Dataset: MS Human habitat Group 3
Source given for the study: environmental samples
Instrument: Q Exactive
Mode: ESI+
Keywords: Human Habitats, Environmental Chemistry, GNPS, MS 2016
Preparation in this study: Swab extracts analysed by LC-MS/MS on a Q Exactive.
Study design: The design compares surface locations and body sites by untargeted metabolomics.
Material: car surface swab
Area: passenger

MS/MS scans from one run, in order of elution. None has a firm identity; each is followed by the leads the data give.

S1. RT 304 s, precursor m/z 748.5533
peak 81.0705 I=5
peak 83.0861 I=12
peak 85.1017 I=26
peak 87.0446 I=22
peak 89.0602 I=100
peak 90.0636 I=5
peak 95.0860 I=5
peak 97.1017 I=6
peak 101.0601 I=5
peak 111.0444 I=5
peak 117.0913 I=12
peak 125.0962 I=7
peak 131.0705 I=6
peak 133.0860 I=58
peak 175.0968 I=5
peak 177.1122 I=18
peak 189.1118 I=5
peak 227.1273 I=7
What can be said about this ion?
Small ions: 131.0705 C6H11O3+, 125.0962 C8H13O+, 117.0913 C6H13O2+, 97.1017 C7H13+, 95.0860 C7H11+, 89.0602 C4H9O2+, 87.0446 C4H7O2+, 85.1017 C6H13+, 83.0861 C6H11+, 81.0705 C6H9+. Formula candidates: C40H78NO11+, score 0.17.

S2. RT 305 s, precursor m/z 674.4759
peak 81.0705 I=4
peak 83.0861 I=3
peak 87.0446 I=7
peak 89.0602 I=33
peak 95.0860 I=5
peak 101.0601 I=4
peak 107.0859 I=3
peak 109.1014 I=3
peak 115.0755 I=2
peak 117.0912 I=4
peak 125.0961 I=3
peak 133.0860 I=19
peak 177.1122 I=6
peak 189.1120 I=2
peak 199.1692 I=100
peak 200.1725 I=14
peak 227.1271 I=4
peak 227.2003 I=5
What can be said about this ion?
Formula candidates: C36H69NO8P+, score 0.68. The first would be C36H68NO8P as [M+H]+. Under C36H69NO8P+: fragments: 227.2003 C14H27O2+, 199.1692 C12H23O2+, 101.0601 C5H9O2+, 95.0860 C7H11+, 87.0446 C4H7O2+.

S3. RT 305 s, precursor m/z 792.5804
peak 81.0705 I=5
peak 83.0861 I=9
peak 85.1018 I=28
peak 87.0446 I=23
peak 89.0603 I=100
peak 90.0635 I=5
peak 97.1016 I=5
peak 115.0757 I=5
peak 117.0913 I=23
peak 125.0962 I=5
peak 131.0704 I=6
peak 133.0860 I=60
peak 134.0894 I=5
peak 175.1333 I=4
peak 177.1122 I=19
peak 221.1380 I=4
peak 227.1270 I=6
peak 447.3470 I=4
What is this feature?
Small ions: 131.0704 C6H11O3+, 125.0962 C8H13O+, 117.0913 C6H13O2+, 89.0603 C4H9O2+, 87.0446 C4H7O2+, 85.1018 C6H13+, 83.0861 C6H11+.

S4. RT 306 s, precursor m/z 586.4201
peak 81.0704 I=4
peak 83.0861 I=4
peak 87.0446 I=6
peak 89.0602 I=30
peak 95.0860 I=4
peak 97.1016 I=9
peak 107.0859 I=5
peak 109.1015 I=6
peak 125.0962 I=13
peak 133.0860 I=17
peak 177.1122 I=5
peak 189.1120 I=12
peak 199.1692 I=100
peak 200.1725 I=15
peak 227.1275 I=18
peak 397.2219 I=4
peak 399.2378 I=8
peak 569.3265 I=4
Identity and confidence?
Small ions: 125.0962 C8H13O+, 109.1015 C8H13+, 97.1016 C7H13+, 89.0602 C4H9O2+, 87.0446 C4H7O2+.

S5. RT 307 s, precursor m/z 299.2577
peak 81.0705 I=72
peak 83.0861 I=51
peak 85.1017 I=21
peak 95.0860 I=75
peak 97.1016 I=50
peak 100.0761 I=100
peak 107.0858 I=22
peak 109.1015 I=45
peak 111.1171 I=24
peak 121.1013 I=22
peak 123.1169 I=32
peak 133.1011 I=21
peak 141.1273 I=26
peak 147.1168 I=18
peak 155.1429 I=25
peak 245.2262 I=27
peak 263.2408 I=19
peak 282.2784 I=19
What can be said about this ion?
Likely formula C18H34O3 ([M+H]+, ion C18H35O3+).
Possible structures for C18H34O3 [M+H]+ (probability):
- FA 18:1+1O, CCCCCCCCC1OC1CCCCCCCC(=O)O (0.22)
- not listed (0.78)
Peak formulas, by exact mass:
- m/z 81.0705 C6H9+
- m/z 83.0861 C6H11+
- m/z 85.1017 C6H13+
- m/z 95.0860 C7H11+
- m/z 97.1016 C7H13+
- m/z 107.0858 C8H11+
- m/z 109.1015 C8H13+
- m/z 111.1171 C8H15+
- m/z 121.1013 C9H13+
- m/z 123.1169 C9H15+
- m/z 141.1273 C9H17O+
- m/z 147.1168 C11H15+
- m/z 155.1429 C10H19O+
- m/z 245.2262 C18H29+

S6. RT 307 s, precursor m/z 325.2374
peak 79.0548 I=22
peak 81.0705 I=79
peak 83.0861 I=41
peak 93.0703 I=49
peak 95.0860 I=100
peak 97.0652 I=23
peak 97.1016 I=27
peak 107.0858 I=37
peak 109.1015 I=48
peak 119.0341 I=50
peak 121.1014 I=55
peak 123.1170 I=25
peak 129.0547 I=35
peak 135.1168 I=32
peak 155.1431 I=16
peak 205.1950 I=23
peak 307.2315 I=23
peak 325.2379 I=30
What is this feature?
Tentatively the lipid MG 16:3 (C19H32O4, [M+H]+).
Peak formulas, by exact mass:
- m/z 79.0548 C6H7+
- m/z 81.0705 C6H9+
- m/z 83.0861 C6H11+
- m/z 93.0703 C7H9+
- m/z 95.0860 C7H11+
- m/z 97.0652 C6H9O+
- m/z 97.1016 C7H13+
- m/z 107.0858 C8H11+
- m/z 109.1015 C8H13+
- m/z 119.0341 C4H7O4+
- m/z 121.1014 C9H13+
- m/z 123.1170 C9H15+
- m/z 129.0547 C6H9O3+
- m/z 135.1168 C10H15+
- m/z 155.1431 C10H19O+
- m/z 205.1950 C15H25+
- m/z 325.2379 C19H33O4+ (precursor)

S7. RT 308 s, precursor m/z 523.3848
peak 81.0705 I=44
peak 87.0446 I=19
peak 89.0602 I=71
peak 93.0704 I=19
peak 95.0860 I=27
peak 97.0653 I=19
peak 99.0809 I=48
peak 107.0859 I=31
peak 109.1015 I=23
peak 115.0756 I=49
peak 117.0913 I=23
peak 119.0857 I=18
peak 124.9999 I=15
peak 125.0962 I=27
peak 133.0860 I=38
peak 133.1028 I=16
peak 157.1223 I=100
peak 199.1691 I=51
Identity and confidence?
Ion formula probably C27H55O9+. This ion alone may not settle the call.
Peak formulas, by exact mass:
- m/z 81.0705 C6H9+
- m/z 87.0446 C4H7O2+
- m/z 89.0602 C4H9O2+
- m/z 93.0704 C7H9+
- m/z 95.0860 C7H11+
- m/z 97.0653 C6H9O+
- m/z 99.0809 C6H11O+
- m/z 107.0859 C8H11+
- m/z 109.1015 C8H13+
- m/z 115.0756 C6H11O2+
- m/z 117.0913 C6H13O2+
- m/z 119.0857 C9H11+
- m/z 125.0962 C8H13O+
- m/z 157.1223 C9H17O2+
- m/z 199.1691 C12H23O2+

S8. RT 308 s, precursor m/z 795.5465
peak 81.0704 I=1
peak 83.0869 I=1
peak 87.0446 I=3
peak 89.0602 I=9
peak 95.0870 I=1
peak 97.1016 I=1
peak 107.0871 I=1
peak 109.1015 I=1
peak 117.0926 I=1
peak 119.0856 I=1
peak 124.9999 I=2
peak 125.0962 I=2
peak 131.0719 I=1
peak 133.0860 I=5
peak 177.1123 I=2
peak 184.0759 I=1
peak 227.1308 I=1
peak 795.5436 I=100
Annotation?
[M+Na]+ of C39H80O14; best candidate, uncertain: CC(O)COC(C)COC(C)COC(C)COC(C)COC(C)COC(C)COC(C)COC(C)COC(C)COC(C)COC(C)COC(C)CO. Likely class: Organooxygen compounds. This ion alone may not settle the call.
Peak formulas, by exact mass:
- m/z 81.0704 C6H9+
- m/z 87.0446 C4H7O2+
- m/z 89.0602 C4H9O2+
- m/z 97.1016 C7H13+
- m/z 109.1015 C8H13+
- m/z 119.0856 C9H11+
- m/z 125.0962 C8H13O+
- m/z 177.1123 C8H17O4+
- m/z 795.5436 C39H80NaO14+ (precursor)

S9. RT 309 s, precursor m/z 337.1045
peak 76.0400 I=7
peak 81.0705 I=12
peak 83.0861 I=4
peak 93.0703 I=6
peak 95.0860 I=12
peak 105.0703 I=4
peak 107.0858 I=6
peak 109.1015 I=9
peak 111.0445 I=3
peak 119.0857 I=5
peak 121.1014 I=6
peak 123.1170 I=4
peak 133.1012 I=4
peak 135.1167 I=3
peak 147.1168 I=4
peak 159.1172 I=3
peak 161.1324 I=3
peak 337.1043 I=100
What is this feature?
Likely formula C18H18O5 ([M+Na]+, ion C18H18NaO5+).
Peak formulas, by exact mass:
- m/z 81.0705 C6H9+
- m/z 83.0861 C6H11+
- m/z 93.0703 C7H9+
- m/z 95.0860 C7H11+
- m/z 105.0703 C8H9+
- m/z 107.0858 C8H11+
- m/z 109.1015 C8H13+
- m/z 111.0445 C6H7O2+
- m/z 119.0857 C9H11+
- m/z 121.1014 C9H13+
- m/z 135.1167 C10H15+
- m/z 147.1168 C11H15+
- m/z 159.1172 C12H15+
- m/z 337.1043 C18H18NaO5+ (precursor)

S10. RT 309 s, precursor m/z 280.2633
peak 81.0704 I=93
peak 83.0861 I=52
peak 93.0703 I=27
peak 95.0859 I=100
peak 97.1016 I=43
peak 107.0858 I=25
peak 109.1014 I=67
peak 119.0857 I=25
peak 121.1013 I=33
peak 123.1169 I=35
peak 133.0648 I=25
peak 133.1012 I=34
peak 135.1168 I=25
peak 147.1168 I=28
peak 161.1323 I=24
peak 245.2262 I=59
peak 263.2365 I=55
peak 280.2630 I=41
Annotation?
Probably FA 18:2 amide, C18H33NO, as [M+H]+.
Peak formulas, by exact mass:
- m/z 81.0704 C6H9+
- m/z 83.0861 C6H11+
- m/z 93.0703 C7H9+
- m/z 95.0859 C7H11+
- m/z 97.1016 C7H13+
- m/z 107.0858 C8H11+
- m/z 109.1014 C8H13+
- m/z 119.0857 C9H11+
- m/z 121.1013 C9H13+
- m/z 123.1169 C9H15+
- m/z 135.1168 C10H15+
- m/z 147.1168 C11H15+
- m/z 245.2262 C18H29+
- m/z 263.2365 C18H31O+
- m/z 280.2630 C18H34NO+ (precursor)

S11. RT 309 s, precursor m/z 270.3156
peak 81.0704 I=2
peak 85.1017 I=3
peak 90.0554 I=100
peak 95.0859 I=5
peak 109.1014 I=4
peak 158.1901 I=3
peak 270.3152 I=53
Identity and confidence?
Ion formula C18H40N+; adduct and structure open. Much of the strong signal is not assigned to this ion.

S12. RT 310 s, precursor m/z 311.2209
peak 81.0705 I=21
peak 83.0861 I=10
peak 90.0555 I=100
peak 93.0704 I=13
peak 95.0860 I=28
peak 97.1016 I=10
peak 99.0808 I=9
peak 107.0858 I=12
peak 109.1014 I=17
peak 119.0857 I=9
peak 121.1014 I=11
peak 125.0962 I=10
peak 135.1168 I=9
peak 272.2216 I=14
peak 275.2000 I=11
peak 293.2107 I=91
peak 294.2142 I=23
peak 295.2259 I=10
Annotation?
Likely formula C18H30O4 ([M+H]+, ion C18H31O4+).
Peak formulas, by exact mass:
- m/z 81.0705 C6H9+
- m/z 83.0861 C6H11+
- m/z 93.0704 C7H9+
- m/z 95.0860 C7H11+
- m/z 97.1016 C7H13+
- m/z 99.0808 C6H11O+
- m/z 107.0858 C8H11+
- m/z 109.1014 C8H13+
- m/z 119.0857 C9H11+
- m/z 121.1014 C9H13+
- m/z 125.0962 C8H13O+
- m/z 135.1168 C10H15+
- m/z 275.2000 C18H27O2+
- m/z 293.2107 C18H29O3+

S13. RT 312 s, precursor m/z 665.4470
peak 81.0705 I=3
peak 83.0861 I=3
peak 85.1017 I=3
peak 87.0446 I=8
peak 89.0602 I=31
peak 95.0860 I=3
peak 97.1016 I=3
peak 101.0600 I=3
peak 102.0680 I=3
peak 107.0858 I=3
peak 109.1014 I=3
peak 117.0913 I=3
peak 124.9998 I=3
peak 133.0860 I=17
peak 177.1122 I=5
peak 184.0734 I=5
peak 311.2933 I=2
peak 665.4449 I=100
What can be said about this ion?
Ion formula probably C32H66NaO12+. This ion alone may not settle the call.
Peak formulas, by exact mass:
- m/z 81.0705 C6H9+
- m/z 83.0861 C6H11+
- m/z 85.1017 C6H13+
- m/z 87.0446 C4H7O2+
- m/z 89.0602 C4H9O2+
- m/z 95.0860 C7H11+
- m/z 97.1016 C7H13+
- m/z 101.0600 C5H9O2+
- m/z 107.0858 C8H11+
- m/z 109.1014 C8H13+
- m/z 117.0913 C6H13O2+
- m/z 177.1122 C8H17O4+
- m/z 184.0734 C9H12O4+•
- m/z 665.4449 C32H66NaO12+ (precursor)

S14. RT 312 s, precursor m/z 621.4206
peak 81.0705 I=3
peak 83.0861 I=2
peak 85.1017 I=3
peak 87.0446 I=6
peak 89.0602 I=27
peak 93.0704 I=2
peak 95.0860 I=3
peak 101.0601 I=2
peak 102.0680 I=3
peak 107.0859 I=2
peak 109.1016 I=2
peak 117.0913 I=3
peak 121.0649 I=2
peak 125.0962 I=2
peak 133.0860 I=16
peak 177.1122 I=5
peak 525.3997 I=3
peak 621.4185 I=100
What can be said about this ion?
Formula candidates: C32H61O11+, score 0.77. The first would be C32H60O11 as [M+H]+. Under C32H61O11+: fragment formulas: 525.3997 C27H57O9+, 177.1122 C8H17O4+, 125.0962 C8H13O+, 121.0649 C8H9O+, 117.0913 C6H13O2+, 109.1016 C8H13+, 107.0859 C8H11+, 101.0601 C5H9O2+, 95.0860 C7H11+, 93.0704 C7H9+, 89.0602 C4H9O2+, 87.0446 C4H7O2+, 85.1017 C6H13+, 83.0861 C6H11+, 81.0705 C6H9+.

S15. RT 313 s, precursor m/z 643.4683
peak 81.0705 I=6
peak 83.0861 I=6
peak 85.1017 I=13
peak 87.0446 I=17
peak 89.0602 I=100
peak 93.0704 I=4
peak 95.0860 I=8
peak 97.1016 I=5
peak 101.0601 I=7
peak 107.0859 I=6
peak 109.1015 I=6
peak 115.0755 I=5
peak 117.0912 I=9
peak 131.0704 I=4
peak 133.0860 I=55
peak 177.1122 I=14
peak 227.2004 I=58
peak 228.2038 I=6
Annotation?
Small ions: 117.0912 C6H13O2+, 115.0755 C6H11O2+, 109.1015 C8H13+, 107.0859 C8H11+, 101.0601 C5H9O2+, 95.0860 C7H11+, 89.0602 C4H9O2+, 87.0446 C4H7O2+, 85.1017 C6H13+, 83.0861 C6H11+, 81.0705 C6H9+.
